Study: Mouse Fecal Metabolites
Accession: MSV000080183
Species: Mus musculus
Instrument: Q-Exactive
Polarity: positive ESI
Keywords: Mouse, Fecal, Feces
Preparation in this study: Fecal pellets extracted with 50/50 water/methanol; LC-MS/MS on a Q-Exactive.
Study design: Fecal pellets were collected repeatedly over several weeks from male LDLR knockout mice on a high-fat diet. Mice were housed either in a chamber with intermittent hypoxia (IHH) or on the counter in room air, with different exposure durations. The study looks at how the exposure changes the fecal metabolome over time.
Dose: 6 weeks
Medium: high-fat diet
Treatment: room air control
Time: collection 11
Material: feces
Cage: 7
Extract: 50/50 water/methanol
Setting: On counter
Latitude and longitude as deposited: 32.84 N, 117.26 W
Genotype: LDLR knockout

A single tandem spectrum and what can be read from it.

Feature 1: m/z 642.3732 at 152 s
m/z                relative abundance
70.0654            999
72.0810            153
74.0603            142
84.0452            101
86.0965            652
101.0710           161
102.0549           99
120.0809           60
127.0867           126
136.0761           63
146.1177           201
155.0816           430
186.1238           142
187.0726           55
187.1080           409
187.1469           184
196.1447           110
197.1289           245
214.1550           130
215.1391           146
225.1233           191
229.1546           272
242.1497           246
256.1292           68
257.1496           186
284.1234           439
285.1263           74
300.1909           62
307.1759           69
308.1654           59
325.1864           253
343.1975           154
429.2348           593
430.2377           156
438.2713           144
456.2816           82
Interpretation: By mass alone: 136.0761 C8H10NO+, 120.0809 C8H10N+, 102.0549 C4H8NO2+, 101.0710 C4H9N2O+, 86.0965 C5H12N+, 84.0452 C4H6NO+, 74.0603 C3H8NO+, 72.0810 C4H10N+, 70.0654 C4H8N+.
